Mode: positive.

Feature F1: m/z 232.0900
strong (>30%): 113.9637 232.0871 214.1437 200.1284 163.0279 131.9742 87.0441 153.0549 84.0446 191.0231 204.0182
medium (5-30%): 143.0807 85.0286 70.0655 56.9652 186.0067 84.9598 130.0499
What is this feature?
Formula: undetermined. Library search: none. It comes off at 0.4 min.

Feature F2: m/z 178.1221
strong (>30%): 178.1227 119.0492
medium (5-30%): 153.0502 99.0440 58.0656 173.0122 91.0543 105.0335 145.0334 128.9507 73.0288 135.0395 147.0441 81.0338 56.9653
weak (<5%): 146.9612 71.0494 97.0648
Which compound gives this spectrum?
[M]+ of C11H16NO, probably trimethyl(phenacyl)azanium, C[N+](C)(C)CC(=O)c1ccccc1. It comes off at 0.5 min.

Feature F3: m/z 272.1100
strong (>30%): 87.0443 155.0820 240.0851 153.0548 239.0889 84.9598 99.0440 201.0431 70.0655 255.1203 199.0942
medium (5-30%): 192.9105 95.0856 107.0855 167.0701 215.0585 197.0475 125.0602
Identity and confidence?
Best ion formula, uncertain: C10H19NNaO6+. This ion alone may not settle the call. Confidence 0.70. It comes off at 0.8 min.
Peak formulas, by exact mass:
70.0655: C4H8N+
87.0443: C4H7O2+
95.0856: C7H11+
99.0440: C5H7O2+
107.0855: C8H11+
125.0602: C7H9O2+
153.0548: C8H9O3+
167.0701: C9H11O3+
199.0942: C8H16NaO4+ (C2H3NO2 lost)
240.0851: C9H15NNaO5+ (CH4O lost)

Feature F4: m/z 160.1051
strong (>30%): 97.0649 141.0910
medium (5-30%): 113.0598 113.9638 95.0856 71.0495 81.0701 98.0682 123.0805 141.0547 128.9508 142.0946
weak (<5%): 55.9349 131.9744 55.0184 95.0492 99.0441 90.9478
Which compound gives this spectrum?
Likely formula C8H14O3 ([M+H]+, ion C8H15O3+). What was isolated is the M+1 isotope of that ion. Confidence 0.91. It comes off at 0.8 min.

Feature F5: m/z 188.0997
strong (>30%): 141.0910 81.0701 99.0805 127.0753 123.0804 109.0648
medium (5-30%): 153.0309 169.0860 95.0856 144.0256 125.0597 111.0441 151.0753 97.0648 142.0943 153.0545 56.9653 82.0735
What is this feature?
Likely formula C9H14O4 ([M+H]+, ion C9H15O4+). What was isolated is the M+1 isotope of that ion. Confidence 0.91. It comes off at 1.0 min.

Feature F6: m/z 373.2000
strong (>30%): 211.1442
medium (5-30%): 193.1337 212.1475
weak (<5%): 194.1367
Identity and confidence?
Best ion formula, uncertain: C17H29N2O7+. Confidence 0.61. It comes off at 1.5 min.
Peak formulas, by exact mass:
193.1337: C11H17N2O+
211.1442: C11H19N2O2+

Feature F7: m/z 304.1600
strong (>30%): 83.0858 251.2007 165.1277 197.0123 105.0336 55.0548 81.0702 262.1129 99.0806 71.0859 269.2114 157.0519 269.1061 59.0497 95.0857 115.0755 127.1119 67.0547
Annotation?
Precursor loses C3H6 to 262.1129. Fragments with one fitting formula: 95.0857 C7H11+, 83.0858 C6H11+, 81.0702 C6H9+, 71.0859 C5H11+, 67.0547 C5H7+, 59.0497 C3H7O+, 55.0548 C4H7+. Formula: undetermined. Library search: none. It comes off at 3.0 min.

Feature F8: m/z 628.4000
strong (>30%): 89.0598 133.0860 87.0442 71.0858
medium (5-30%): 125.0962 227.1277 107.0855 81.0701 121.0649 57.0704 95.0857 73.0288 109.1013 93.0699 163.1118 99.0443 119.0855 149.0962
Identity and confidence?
Fragments with one fitting formula: 119.0855 C9H11+, 109.1013 C8H13+, 107.0855 C8H11+, 95.0857 C7H11+, 93.0699 C7H9+, 89.0598 C4H9O2+, 87.0442 C4H7O2+, 81.0701 C6H9+, 73.0288 C3H5O2+, 71.0858 C5H11+, 57.0704 C4H9+. Formula: undetermined. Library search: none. It comes off at 4.1 min.

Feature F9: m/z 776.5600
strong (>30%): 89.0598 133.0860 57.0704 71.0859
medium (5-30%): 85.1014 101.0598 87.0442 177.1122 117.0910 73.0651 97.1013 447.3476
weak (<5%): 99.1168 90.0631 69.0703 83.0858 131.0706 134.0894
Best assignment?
Fragments with one fitting formula: 97.1013 C7H13+, 89.0598 C4H9O2+, 87.0442 C4H7O2+, 85.1014 C6H13+, 71.0859 C5H11+, 57.0704 C4H9+. Formula: undetermined. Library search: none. It comes off at 4.4 min.

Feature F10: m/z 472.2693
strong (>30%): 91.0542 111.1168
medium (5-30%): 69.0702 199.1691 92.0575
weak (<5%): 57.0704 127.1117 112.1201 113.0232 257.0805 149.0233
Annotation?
[M+NH4]+ of C27H34O6; a weak lead is CC(C)C(=O)OCC(C)(C)C(OC(=O)c1ccccc1C(=O)OCc1ccccc1)C(C)C or something close to it. Class: Benzene and substituted derivatives. Confidence 0.54. It comes off at 5.0 min.
Peak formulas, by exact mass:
69.0702: C5H9+
91.0542: C7H7+
111.1168: C8H15+
199.1691: C12H23O2+
Ranked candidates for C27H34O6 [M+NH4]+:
54% CC(C)C(=O)OCC(C)(C)C(OC(=O)c1ccccc1C(=O)OCc1ccccc1)C(C)C
3% CCC(OC(=O)c1ccccc1C(=O)OCc1ccccc1)C(C)C(C)(C)OC(=O)C(C)C
43% none of these

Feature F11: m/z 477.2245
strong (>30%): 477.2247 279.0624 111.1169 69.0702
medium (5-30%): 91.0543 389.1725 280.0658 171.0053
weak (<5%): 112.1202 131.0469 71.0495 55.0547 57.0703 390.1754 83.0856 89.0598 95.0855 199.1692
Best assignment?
[M+Na]+ of C27H34O6; a weak lead is CC(C)C(=O)OCC(C)(C)C(OC(=O)c1ccccc1C(=O)OCc1ccccc1)C(C)C or something close to it. Class: Benzene and substituted derivatives. Confidence 0.51. It comes off at 5.0 min.
Peak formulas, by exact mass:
55.0547: C4H7+
69.0702: C5H9+
71.0495: C4H7O+
91.0543: C7H7+
111.1169: C8H15+
131.0469: C7H8NaO+
279.0624: C15H12NaO4+
477.2247: C27H34NaO6+ (precursor)
Ranked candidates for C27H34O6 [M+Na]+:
51% CC(C)C(=O)OCC(C)(C)C(OC(=O)c1ccccc1C(=O)OCc1ccccc1)C(C)C
6% CCCC(=O)OCC(C)(C)C(OC(=O)c1ccccc1C(=O)OCc1ccccc1)C(C)C
43% none of these

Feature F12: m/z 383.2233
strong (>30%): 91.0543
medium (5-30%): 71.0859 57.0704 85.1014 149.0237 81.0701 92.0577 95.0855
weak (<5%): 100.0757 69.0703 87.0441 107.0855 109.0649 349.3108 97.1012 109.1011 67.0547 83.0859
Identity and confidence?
Likely formula C24H30O4 ([M+H]+, ion C24H31O4+). Confidence 0.87. It comes off at 5.2 min.
Peak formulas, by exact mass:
57.0704: C4H9+
71.0859: C5H11+
81.0701: C6H9+
85.1014: C6H13+
91.0543: C7H7+
95.0855: C7H11+
149.0237: C8H5O3+
Ranked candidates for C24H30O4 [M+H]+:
18% dibenzyl decanedioate, O=C(CCCCCCCCC(=O)OCc1ccccc1)OCc1ccccc1
3% 2-O-benzyl 1-O-nonyl benzene-1,2-dicarboxylate, CCCCCCCCCOC(=O)c1ccccc1C(=O)OCc1ccccc1
79% none of these

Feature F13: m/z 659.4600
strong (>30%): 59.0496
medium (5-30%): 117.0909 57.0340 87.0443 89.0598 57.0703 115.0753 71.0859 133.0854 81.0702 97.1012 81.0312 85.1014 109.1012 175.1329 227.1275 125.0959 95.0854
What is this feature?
Best ion formula, uncertain: C36H64N2NaO7+. The call may need more than this one scan. Confidence 0.69. It comes off at 5.5 min.
Peak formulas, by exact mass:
57.0340: C3H5O+
57.0703: C4H9+
59.0496: C3H7O+
71.0859: C5H11+
81.0312: C3H6NaO+
81.0702: C6H9+
85.1014: C6H13+
87.0443: C4H7O2+
95.0854: C7H11+
97.1012: C7H13+
109.1012: C8H13+
115.0753: C6H11O2+
117.0909: C6H13O2+
175.1329: C9H19O3+
227.1275: C12H19O4+

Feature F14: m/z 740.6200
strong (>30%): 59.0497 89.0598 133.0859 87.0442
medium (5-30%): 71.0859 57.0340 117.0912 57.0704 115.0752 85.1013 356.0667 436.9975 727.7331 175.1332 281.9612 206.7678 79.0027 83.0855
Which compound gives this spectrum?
Likely formula C40H82O10 ([M+NH4]+, ion C40H86NO10+). This scan alone may not settle the call. Confidence 0.78. It comes off at 6.6 min.
Peak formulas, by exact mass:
57.0340: C3H5O+
57.0704: C4H9+
59.0497: C3H7O+
71.0859: C5H11+
79.0027: CH3O4+
83.0855: C6H11+
85.1013: C6H13+
87.0442: C4H7O2+
115.0752: C6H11O2+
117.0912: C6H13O2+
175.1332: C9H19O3+
Ranked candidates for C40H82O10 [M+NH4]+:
12% CCCCCCCCCCCCCCCCCCCCCCOCCOCCOCCOCCOCCOCCOCCOCCOCCO (in silico)
88% none of these

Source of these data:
Species: Homo sapiens
MS platform: Q Exactive
Study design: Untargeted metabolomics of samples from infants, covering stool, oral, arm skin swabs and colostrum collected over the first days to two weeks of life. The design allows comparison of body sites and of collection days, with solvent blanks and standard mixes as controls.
Extract: ethanol-water (9:1)
Time: day 2
Material: arm skin swab
Method: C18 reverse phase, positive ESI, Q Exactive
Keywords: SEED, untargeted metabolomics, fecal
Repository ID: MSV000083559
